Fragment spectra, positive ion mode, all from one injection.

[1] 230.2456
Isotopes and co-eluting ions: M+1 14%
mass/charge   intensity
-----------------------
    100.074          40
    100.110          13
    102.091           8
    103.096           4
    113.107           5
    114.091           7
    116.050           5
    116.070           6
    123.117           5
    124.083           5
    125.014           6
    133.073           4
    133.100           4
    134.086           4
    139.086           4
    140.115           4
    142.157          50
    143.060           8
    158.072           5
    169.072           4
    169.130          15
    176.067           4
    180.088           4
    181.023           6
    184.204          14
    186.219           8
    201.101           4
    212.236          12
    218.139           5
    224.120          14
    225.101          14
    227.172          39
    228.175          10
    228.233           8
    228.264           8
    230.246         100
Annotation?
Ion formula probably C14H32NO+. RT 85 s. Energy setting: 16.

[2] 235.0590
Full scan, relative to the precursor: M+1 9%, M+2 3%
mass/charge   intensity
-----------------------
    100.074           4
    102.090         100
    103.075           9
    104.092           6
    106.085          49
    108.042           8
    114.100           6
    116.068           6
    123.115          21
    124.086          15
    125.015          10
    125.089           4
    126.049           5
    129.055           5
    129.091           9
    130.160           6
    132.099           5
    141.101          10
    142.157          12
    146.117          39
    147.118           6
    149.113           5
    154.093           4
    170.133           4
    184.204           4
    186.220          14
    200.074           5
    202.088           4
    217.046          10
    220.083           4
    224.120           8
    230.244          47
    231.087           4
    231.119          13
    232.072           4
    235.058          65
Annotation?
Small ions: 106.085 C4H12NO2+. RT 89 s. Energy setting: 16.

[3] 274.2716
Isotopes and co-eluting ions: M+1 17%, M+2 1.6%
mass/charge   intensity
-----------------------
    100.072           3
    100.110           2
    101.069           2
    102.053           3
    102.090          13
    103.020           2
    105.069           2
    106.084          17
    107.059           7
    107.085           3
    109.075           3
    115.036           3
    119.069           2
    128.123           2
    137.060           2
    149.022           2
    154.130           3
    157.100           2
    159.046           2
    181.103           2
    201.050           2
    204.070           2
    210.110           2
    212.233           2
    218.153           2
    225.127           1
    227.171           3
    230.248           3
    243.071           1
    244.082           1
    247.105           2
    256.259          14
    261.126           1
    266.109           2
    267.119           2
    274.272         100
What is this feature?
Composition C16H36NO2+; not identified further. A better scan would help confirm this. RT 89 s. Energy setting: 19.

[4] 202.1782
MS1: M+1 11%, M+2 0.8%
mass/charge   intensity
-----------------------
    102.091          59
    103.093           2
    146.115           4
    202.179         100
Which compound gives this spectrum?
Tentatively 4-Hydroxy-1-(2-hydroxyethyl)-2,2,6,6-tetramethylpiperidine, CC1(C)CC(O)CC(C)(C)N1CCO or a related isomer (C11H23NO2, [M+H]+). Likely class: Piperidines. RT 92 s. Energy setting: 14.
Peaks:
202.179 C11H24NO2+ precursor
146.115 C7H16NO2+ (C4H8 lost)
102.091 C5H12NO+
Structure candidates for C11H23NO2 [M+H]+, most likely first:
4-Hydroxy-1-(2-hydroxyethyl)-2,2,6,6-tetramethylpiperidine, CC1(C)CC(O)CC(C)(C)N1CCO (0.30)
1-(2-hydroxyethyl)-2,2,5,6-tetramethylpiperidin-4-ol, CC1C(O)CC(C)(C)N(CCO)C1C (0.04)
1-hydroxy-2,2,6-trimethyl-6-propylpiperidin-4-ol, CCCC1(C)CC(O)CC(C)(C)N1O (0.04)
not listed (0.62)

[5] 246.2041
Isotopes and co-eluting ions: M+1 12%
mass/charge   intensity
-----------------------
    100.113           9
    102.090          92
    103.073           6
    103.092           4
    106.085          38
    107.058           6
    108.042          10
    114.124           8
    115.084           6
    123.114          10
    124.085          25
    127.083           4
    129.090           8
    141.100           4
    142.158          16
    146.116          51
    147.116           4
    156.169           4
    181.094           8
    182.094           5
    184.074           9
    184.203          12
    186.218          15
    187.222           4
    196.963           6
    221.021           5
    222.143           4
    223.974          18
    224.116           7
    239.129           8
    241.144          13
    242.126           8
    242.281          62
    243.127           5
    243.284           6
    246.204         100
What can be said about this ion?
Likely formula C13H27NO3 ([M+H]+, ion C13H28NO3+). A better scan would help confirm this. RT 93 s. Energy setting: 17.
Peaks:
246.204 C13H28NO3+ precursor
146.116 C7H16NO2+
142.158 C9H20N+
129.090 C7H13O2+
106.085 C4H12NO2+
102.090 C5H12NO+
Structure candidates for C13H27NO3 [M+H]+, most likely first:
CC1(C)CC(O)CC(C)(C)N1CCOCCO (in silico) (0.16)
CC1(C)CC(OCCO)CC(C)(C)N1CCO (0.04)
CC(C)(O)CON1C(C)(C)CC(O)CC1(C)C (0.03)
not listed (0.77)

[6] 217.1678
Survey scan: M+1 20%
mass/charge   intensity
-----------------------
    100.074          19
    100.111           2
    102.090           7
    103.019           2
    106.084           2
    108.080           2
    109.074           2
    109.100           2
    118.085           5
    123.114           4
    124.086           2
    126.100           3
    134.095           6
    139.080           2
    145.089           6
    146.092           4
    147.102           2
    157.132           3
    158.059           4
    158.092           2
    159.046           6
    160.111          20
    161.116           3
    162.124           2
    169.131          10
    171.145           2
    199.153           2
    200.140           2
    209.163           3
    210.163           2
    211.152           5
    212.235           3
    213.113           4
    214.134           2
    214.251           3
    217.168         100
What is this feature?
Ion formula probably C14H21N2+. RT 93 s. Energy setting: 15.

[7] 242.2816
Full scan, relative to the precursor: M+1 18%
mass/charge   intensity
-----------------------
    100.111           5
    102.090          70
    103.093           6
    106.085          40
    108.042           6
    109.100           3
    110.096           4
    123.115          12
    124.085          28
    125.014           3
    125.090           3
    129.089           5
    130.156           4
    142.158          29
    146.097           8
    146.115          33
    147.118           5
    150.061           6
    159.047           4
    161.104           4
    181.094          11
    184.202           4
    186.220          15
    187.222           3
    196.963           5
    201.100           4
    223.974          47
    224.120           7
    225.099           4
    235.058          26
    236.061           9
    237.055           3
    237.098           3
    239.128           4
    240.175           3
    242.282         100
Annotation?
Ion formula probably C16H36N+. A better scan would help confirm this. Much of the strong signal is not assigned to this ion. RT 97 s. Energy setting: 17.

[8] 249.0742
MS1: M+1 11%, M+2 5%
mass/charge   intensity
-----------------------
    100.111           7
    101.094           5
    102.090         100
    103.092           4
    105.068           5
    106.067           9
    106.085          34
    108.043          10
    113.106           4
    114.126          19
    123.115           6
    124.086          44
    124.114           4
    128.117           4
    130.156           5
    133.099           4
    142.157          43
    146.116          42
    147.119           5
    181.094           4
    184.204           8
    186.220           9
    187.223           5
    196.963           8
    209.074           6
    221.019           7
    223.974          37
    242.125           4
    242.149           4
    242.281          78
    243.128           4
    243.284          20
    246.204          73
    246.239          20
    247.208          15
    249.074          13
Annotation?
Small ions: 106.085 C4H12NO2+, 105.068 C8H9+, 100.111 C6H14N+. RT 97 s. Energy setting: 17.

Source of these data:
Species: Homo sapiens
MS platform: Agilent 6550 QTOF
Run details: material: follicular fluid; method: HILIC positive mode; sample source: Follicular fluid; fertility status: Control
Data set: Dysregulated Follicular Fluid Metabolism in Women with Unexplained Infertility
